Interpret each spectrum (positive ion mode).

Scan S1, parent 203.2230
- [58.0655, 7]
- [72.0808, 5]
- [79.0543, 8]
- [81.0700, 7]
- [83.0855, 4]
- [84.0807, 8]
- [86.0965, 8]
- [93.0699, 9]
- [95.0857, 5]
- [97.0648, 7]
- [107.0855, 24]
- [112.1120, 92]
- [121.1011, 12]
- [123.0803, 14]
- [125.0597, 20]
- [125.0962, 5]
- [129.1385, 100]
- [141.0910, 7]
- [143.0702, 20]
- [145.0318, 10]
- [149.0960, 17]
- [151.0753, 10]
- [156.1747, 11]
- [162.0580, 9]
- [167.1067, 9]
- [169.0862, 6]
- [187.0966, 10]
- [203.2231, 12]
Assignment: Tentatively Spermine, NCCCNCCCCNCCCN (C10H26N4, [M+H]+). Some main peaks are unassigned, so the spectrum may be mixed. Retention time: 2.3 min.

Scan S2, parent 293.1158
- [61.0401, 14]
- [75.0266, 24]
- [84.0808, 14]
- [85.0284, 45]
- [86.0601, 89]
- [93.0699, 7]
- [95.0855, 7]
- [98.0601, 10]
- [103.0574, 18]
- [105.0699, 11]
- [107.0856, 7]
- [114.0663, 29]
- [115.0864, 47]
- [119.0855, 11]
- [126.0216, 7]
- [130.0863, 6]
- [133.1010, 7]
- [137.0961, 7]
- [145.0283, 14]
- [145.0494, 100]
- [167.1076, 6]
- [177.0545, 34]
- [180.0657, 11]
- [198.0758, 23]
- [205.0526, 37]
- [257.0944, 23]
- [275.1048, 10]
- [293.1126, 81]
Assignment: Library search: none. Ranked ion formulas (unconfirmed): C11H21N2O5S+ (score 0.89, explains 95%). The first would be C11H20N2O5S as [M+H]+. If C11H21N2O5S+: peaks explained: 275.1048 C11H19N2O4S+, 257.0944 C11H17N2O3S+, 205.0526 C8H13O4S+, 198.0758 C9H12NO4+, 180.0657 C9H10NO3+, 177.0545 C10H9O3+, 167.1076 C10H15O2+, 145.0494 C6H9O4+, 145.0283 C9H5O2+, 137.0961 C9H13O+, 133.1010 C10H13+, 130.0863 C6H12NO2+, 126.0216 C2H8NO3S+, 119.0855 C9H11+, 115.0864 C5H11N2O+, 107.0856 C8H11+, 105.0699 C8H9+, 103.0574 C5H11S+, 98.0601 C5H8NO+, 95.0855 C7H11+, 93.0699 C7H9+, 86.0601 C4H8NO+, 85.0284 C4H5O2+, 84.0808 C5H10N+, 75.0266 C3H7S+. Losses from the precursor: H2O to 275.1048, 2 H2O to 257.0944. Retention time: 2.4 min.

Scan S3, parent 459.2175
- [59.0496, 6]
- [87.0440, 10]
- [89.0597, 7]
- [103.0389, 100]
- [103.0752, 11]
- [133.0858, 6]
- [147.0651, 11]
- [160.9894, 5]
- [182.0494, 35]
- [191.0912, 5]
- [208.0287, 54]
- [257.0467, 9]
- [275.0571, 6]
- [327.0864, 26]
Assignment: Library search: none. Formula: undetermined. Small ions: 133.0858 C6H13O3+, 103.0752 C5H11O2+, 103.0389 C4H7O3+, 89.0597 C4H9O2+, 87.0440 C4H7O2+, 59.0496 C3H7O+. Retention time: 2.5 min.

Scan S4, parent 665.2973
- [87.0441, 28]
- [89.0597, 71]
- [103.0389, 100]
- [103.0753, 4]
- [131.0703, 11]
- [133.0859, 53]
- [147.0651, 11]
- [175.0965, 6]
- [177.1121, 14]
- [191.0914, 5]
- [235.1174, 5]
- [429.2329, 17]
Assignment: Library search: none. Formula: undetermined. Small ions: 133.0859 C6H13O3+, 131.0703 C6H11O3+, 103.0389 C4H7O3+, 89.0597 C4H9O2+, 87.0441 C4H7O2+. Commonly read as 133.0859 (polyethylene glycol unit), 89.0597 (polyethylene glycol unit), though other structures fit. Retention time: 2.5 min.

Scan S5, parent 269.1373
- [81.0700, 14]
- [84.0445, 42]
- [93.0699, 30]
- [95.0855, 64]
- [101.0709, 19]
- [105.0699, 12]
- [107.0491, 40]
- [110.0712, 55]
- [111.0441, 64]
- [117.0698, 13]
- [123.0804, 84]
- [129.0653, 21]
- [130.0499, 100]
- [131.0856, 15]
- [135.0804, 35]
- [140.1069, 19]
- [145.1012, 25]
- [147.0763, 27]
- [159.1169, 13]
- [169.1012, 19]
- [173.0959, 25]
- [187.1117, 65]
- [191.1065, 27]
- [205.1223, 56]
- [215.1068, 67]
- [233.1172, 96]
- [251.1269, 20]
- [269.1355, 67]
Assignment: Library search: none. Formula: undetermined. Losses from the precursor: 2 H2O to 233.1172, 3 H2O to 215.1068, CH2O2 + H2O to 205.1223, C6H10O4 to 123.0804. Small ions: 169.1012 C13H13+, 159.1169 C12H15+, 147.0763 C5H11N2O3+, 145.1012 C11H13+, 140.1069 C8H14NO+, 135.0804 C9H11O+, 131.0856 C10H11+, 123.0804 C8H11O+, 117.0698 C9H9+, 111.0441 C6H7O2+, 110.0712 C5H8N3+, 107.0491 C7H7O+, 105.0699 C8H9+, 101.0709 C4H9N2O+, 95.0855 C7H11+, 93.0699 C7H9+, 84.0445 C4H6NO+, 81.0700 C6H9+. Commonly read as 110.0712 (histidine immonium), 84.0445 (glutamate or glutamine fragment), though other structures fit. Retention time: 2.6 min.

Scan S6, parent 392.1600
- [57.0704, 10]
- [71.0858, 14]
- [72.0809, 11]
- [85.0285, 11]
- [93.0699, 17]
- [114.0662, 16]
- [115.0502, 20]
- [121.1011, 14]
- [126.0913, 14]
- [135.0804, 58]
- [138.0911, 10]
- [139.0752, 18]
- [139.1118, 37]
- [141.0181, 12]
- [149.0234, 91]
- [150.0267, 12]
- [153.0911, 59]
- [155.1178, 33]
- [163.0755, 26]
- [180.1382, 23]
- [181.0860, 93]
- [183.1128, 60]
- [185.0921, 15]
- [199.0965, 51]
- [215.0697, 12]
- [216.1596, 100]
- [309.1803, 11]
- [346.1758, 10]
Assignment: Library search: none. Ranked ion formulas (unconfirmed): C14H26N5O6S+ (score 0.09, explains 100%). Small ions: 155.1178 C8H15N2O+, 139.1118 C9H15O+, 135.0804 C9H11O+, 126.0913 C7H12NO+, 121.1011 C9H13+, 115.0502 C4H7N2O2+, 114.0662 C4H8N3O+, 93.0699 C7H9+, 85.0285 C4H5O2+, 72.0809 C4H10N+, 71.0858 C5H11+, 57.0704 C4H9+. Retention time: 2.6 min.

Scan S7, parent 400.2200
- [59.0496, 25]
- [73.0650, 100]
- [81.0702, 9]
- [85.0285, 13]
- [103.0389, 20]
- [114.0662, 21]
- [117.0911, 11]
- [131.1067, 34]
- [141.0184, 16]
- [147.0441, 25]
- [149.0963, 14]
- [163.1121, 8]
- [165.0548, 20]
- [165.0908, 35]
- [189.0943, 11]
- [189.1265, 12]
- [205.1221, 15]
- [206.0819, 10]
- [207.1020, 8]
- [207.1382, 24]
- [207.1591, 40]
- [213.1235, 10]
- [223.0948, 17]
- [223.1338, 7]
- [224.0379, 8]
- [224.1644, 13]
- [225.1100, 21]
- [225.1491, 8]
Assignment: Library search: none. Ranked ion formulas (unconfirmed): C20H31N3NaO4+ (score 0.08, explains 97%). Small ions: 163.1121 C11H15O+, 149.0963 C10H13O+, 141.0184 C6H5O4+, 131.1067 C7H15O2+, 117.0911 C6H13O2+, 114.0662 C4H8N3O+, 103.0389 C4H7O3+, 85.0285 C4H5O2+, 81.0702 C6H9+, 73.0650 C4H9O+, 59.0496 C3H7O+. Retention time: 2.6 min.

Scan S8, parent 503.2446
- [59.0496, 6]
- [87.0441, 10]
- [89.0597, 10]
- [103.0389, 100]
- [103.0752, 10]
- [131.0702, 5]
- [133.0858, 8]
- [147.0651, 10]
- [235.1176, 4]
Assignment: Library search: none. Ranked ion formulas (unconfirmed): C19H39N2O13+ (score 0.20, explains 97%). Small ions: 133.0858 C6H13O3+, 103.0752 C5H11O2+, 103.0389 C4H7O3+, 89.0597 C4H9O2+, 87.0441 C4H7O2+, 59.0496 C3H7O+. Retention time: 2.7 min.

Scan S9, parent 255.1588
- [79.0545, 8] "C6H7+"
- [81.0700, 12] "C6H9+"
- [91.0542, 10] "C7H7+"
- [93.0700, 13] "C7H9+"
- [105.0699, 11] "C8H9+"
- [107.0856, 14] "C8H11+"
- [111.0441, 8] "C6H7O2+"
- [117.0699, 11] "C9H9+"
- [119.0855, 10] "C9H11+"
- [131.0491, 9] "C9H7O+"
- [131.0855, 17] "C10H11+"
- [133.1011, 16] "C10H13+"
- [135.0804, 25] "C9H11O+"
- [145.1012, 11] "C11H13+"
- [149.0961, 9] "C10H13O+"
- [159.1168, 15] "C12H15+ (C2H8O4 lost)"
- [161.0651, 8]
- [163.0752, 10]
- [165.0908, 9] "C10H13O2+ (C4H10O2 lost)"
- [173.1325, 33] "C13H17+ (CH6O4 lost)"
- [177.0910, 20] "C11H13O2+ (C3H10O2 lost)"
- [183.1167, 13] "C14H15+ (H8O4 lost)"
- [191.0703, 100]
- [191.1429, 21] "C13H19O+ (CH2O2 + H2O lost)"
- [201.1274, 21] "C14H17O+ (3 H2O lost)"
- [205.0911, 11]
- [219.1381, 65] "C14H19O2+ (2 H2O lost)"
- [237.1486, 33] "C14H21O3+ (H2O lost)"
Assignment: Ion C14H23O4+, likely [M+H]+ of C14H22O4; structure open. Retention time: 2.8 min.

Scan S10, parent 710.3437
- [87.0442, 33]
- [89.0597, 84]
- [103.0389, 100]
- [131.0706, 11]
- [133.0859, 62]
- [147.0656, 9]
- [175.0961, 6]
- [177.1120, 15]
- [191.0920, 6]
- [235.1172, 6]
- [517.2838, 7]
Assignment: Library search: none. Formula: undetermined. Small ions: 133.0859 C6H13O3+, 131.0706 C6H11O3+, 103.0389 C4H7O3+, 89.0597 C4H9O2+, 87.0442 C4H7O2+. Commonly read as 133.0859 (polyethylene glycol unit), 89.0597 (polyethylene glycol unit), though other structures fit. Retention time: 2.8 min.

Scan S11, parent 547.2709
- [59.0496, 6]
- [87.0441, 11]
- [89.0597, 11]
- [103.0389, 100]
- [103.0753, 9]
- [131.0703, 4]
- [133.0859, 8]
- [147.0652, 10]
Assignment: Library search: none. Ranked ion formulas (unconfirmed): C21H43N2O14+ (score 0.20, explains 95%). Small ions: 133.0859 C6H13O3+, 103.0753 C5H11O2+, 103.0389 C4H7O3+, 89.0597 C4H9O2+, 87.0441 C4H7O2+, 59.0496 C3H7O+. Retention time: 2.8 min.

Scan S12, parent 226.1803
- [67.0546, 10] "C5H7+"
- [69.0701, 11] "C5H9+"
- [76.0396, 10] "C2H6NO2+"
- [81.0701, 17] "C6H9+"
- [91.0543, 13] "C7H7+"
- [93.0699, 18] "C7H9+"
- [95.0857, 12] "C7H11+"
- [105.0699, 20] "C8H9+"
- [107.0855, 17] "C8H11+"
- [109.1013, 18] "C8H13+"
- [119.0856, 17] "C9H11+"
- [121.1012, 37] "C9H13+"
- [131.0856, 19] "C10H11+ (C3H13NO2 lost)"
- [133.1012, 24] "C10H13+ (C3H11NO2 lost)"
- [145.1013, 21] "C11H13+ (C2H11NO2 lost)"
- [147.0805, 12]
- [149.0962, 18] "C10H13O+ (C3H11NO lost)"
- [154.1227, 37] "C9H16NO+ (C4H8O lost)"
- [161.0962, 15]
- [163.0027, 12]
- [163.1118, 32] "C11H15O+ (C2H9NO lost)"
- [166.0863, 100]
- [167.1067, 15] "C10H15O2+ (C3H9N lost)"
- [172.1333, 64] "C9H18NO2+ (C4H6 lost)"
- [173.0961, 13]
- [191.1067, 54]
- [209.1165, 14]
- [226.1803, 79] "C13H24NO2+ precursor"
Assignment: Ion formula C13H24NO2+; adduct and structure open. A better scan would help confirm this. Retention time: 2.8 min.

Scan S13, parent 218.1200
- [55.0547, 5] "C4H7+"
- [67.0545, 5] "C5H7+"
- [69.0702, 39] "C5H9+"
- [73.0650, 5] "C4H9O+"
- [76.0395, 8] "C2H6NO2+"
- [79.0543, 4] "C6H7+"
- [81.0700, 95] "C6H9+"
- [87.0441, 16] "C4H7O2+"
- [95.0855, 87] "C7H11+"
- [97.0648, 12] "C6H9O+"
- [97.1012, 4] "C7H13+"
- [99.0804, 15] "C6H11O+"
- [105.0699, 5] "C8H9+"
- [113.0420, 5] "C6H9S+"
- [115.0753, 50] "C6H11O2+"
- [123.0804, 100] "C8H11O+ (C2H9NOS lost)"
- [141.0910, 50] "C8H13O2+ (C2H7NS lost)"
- [201.0944, 20] "C10H17O2S+ (NH3 lost)"
Assignment: Ion formula probably C10H20NO2S+. Retention time: 2.9 min.

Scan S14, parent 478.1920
- [81.0700, 7] "C6H9+"
- [85.0285, 13] "C4H5O2+"
- [95.0854, 6] "C7H11+"
- [99.0804, 6] "C6H11O+"
- [107.0854, 7] "C8H11+"
- [114.0664, 9]
- [119.0854, 6] "C9H11+"
- [121.1009, 6] "C9H13+"
- [127.0755, 9] "C7H11O2+"
- [133.1012, 7] "C10H13+"
- [143.1068, 9] "C8H15O2+"
- [157.0860, 8] "C8H13O3+"
- [159.1166, 6] "C12H15+"
- [161.0959, 8] "C11H13O+"
- [161.1326, 6] "C12H17+"
- [197.0808, 100] "C10H13O4+"
- [203.1431, 9] "C14H19O+"
- [207.1016, 22] "C12H15O3+"
- [221.1176, 17] "C13H17O3+"
- [221.1529, 13] "C14H21O2+"
- [231.1386, 9] "C15H19O2+"
- [235.0964, 28] "C13H15O4+"
- [249.1117, 15] "C14H17O4+"
- [249.1485, 13] "C15H21O3+"
- [267.1224, 94] "C14H19O5+"
- [267.1577, 7]
- [268.1261, 6]
- [303.1617, 7]
Assignment: Ion C20H32NO12+, likely [M+NH4]+ of C20H28O12; structure open. A better scan would help confirm this. Retention time: 3.0 min.

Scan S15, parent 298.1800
- [61.0400, 39]
- [85.0285, 34] "C4H5O2+"
- [91.0542, 23] "C7H7+"
- [93.0699, 76] "C7H9+"
- [107.0856, 24] "C8H11+"
- [117.0699, 46] "C9H9+"
- [119.0855, 23] "C9H11+"
- [123.0804, 24] "C8H11O+"
- [125.0420, 46]
- [130.0499, 82]
- [131.0855, 28] "C10H11+"
- [132.0115, 25]
- [133.1012, 24] "C10H13+"
- [135.0803, 45] "C9H11O+"
- [149.0962, 30] "C10H13O+"
- [168.0478, 39]
- [173.1325, 28] "C13H17+"
- [177.0911, 48] "C11H13O2+"
- [197.1325, 62] "C15H17+"
- [215.1433, 99] "C15H19O+ (C4H5NO lost)"
- [216.1468, 29]
- [225.1277, 27] "C16H17O+ (C3H7NO lost)"
- [233.1536, 30] "C15H21O2+ (C4H3N lost)"
- [243.1379, 100] "C16H19O2+ (C3H5N lost)"
- [244.1413, 32]
- [245.1543, 25] "C16H21O2+ (C3H3N lost)"
- [252.1711, 36]
- [261.1483, 57]
Assignment: Ion formula probably C19H24NO2+. Retention time: 3.1 min.
Chance of each structure for C19H23NO2 [M+H]+: Minamestane, CC12C=CC(=O)C(N)=C1C=CC1C2CCC2(C)C(=O)CCC12 0.33; none of these 0.67

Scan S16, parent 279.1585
- [86.0965, 9]
- [91.0542, 14] "C7H7+"
- [165.0911, 100] "C10H13O2+"
- [186.1490, 6]
- [243.1388, 5] "C16H19O2+ (2 H2O lost)"
- [261.1484, 5] "C16H21O3+ (H2O lost)"
Assignment: Ion C16H23O4+, likely [M+H]+ of C16H22O4; structure open. Retention time: 3.1 min.
Chance of each structure for C16H22O4 [M+H]+: alpha-Cehc, Cc1c(C)c2c(c(C)c1O)CCC(C)(CCC(=O)O)O2 0.21; Cc1c(C)c2c(c(C)c1O)CC(CC(=O)O)C(C)(C)O2 0.15; CCC1(C(=O)OC)CCc2c(C)c(O)c(C)c(C)c2O1 0.04; alpha-tocopheronolactone, Cc1c(C)c(O)c(CCC2(C)CCC(=O)O2)c(C)c1O 0.04; CCOC(=O)C1(C)CCc2c(C)c(O)c(C)c(C)c2O1 0.03; none of these 0.53

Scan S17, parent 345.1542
- [60.0812, 26]
- [67.0546, 10] "C5H7+"
- [69.0702, 7] "C5H9+"
- [71.0494, 12] "C4H7O+"
- [81.0700, 20] "C6H9+"
- [85.0285, 100] "C4H5O2+"
- [86.0318, 15]
- [86.0965, 8]
- [91.0542, 10] "C7H7+"
- [93.0699, 15] "C7H9+"
- [95.0855, 23] "C7H11+"
- [105.0699, 12] "C8H9+"
- [107.0856, 22] "C8H11+"
- [109.1012, 25] "C8H13+"
- [119.0855, 12] "C9H11+"
- [121.1011, 16] "C9H13+"
- [123.1172, 10] "C9H15+"
- [133.1012, 45] "C10H13+"
- [135.1167, 12] "C10H15+"
- [139.1116, 10] "C9H15O+"
- [145.1011, 10] "C11H13+"
- [146.1044, 9]
- [151.1117, 46] "C10H15O+"
- [158.0965, 10]
- [162.1125, 31]
- [163.1121, 10] "C11H15O+"
- [169.1225, 12] "C10H17O2+"
- [239.1281, 8] "C13H19O4+"
Assignment: Ion C16H25O8+, likely [M+H]+ of C16H24O8; structure open. Retention time: 3.1 min.

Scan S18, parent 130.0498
- [61.0401, 5]
- [83.0605, 18]
- [84.0445, 100] "C4H6NO+ (CH2O2 lost)"
- [98.0237, 11] "C4H4NO2+ (CH4O lost)"
- [130.0497, 18] "C5H8NO3+ precursor"
Assignment: Ion C5H8NO3+, likely [M+H]+ of C5H7NO3; structure open. Retention time: 3.1 min.
Chance of each structure: Pyroglutamic acid, O=C1CCC(C(=O)O)N1 as [M+H]+ 0.35; 3,4-dihydro-2H-1,4-oxazine-3-carboxylic acid, O=C(O)C1COC=CN1 as [M+H]+ 0.06; 4-hydroxy-2,3-dihydro-1H-pyrrole-2-carboxylic acid, O=C(O)C1CC(O)=CN1 as [M+H]+ 0.05; glutamic acid, NC(CCC(=O)O)C(=O)O as [M+H-H2O]+ 0.05; none of these 0.49

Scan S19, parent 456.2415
- [81.0701, 33] "C6H9+"
- [85.0650, 25] "C5H9O+"
- [88.0394, 34] "C3H6NO2+"
- [93.0699, 17] "C7H9+"
- [95.0856, 17] "C7H11+"
- [99.0803, 20] "C6H11O+"
- [102.0373, 17] "C4H8NS+"
- [107.0857, 21] "C8H11+"
- [114.0659, 32]
- [120.0810, 18] "C8H10N+"
- [121.1013, 18] "C9H13+"
- [131.0856, 28] "C10H11+"
- [132.0114, 17] "C4H6NO2S+"
- [133.1012, 18] "C10H13+"
- [143.0853, 20] "C11H11+"
- [145.1012, 27] "C11H13+"
- [148.0426, 88] "C5H10NO2S+"
- [157.1009, 25] "C12H13+"
- [171.1169, 23] "C13H15+"
- [183.1164, 18] "C14H15+"
- [185.1327, 17] "C14H17+"
- [279.1560, 100]
- [280.1595, 46]
- [281.1722, 51]
- [299.2001, 40] "C20H27O2+"
- [317.2099, 20] "C20H29O3+"
- [438.2305, 28] "C23H36NO5S+ (H2O lost)"
- [456.2427, 57] "C23H38NO6S+ precursor"
Assignment: Ion formula C23H38NO6S+; adduct and structure open. Retention time: 3.2 min.

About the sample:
Sample origin: Homo sapiens
Acquired on: Q Exactive
Preparation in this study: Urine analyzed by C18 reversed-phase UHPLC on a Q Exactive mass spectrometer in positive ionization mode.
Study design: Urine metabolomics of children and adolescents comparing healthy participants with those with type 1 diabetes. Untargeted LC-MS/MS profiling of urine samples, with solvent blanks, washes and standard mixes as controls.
Material: urine
Method: C18 RP-UHPLC positive mode, Q Exactive
Clinical group: healthy
Dataset: SEED Grants - - Urine
Tags: GNPS, Urine, SEED Grants, Metabolomics
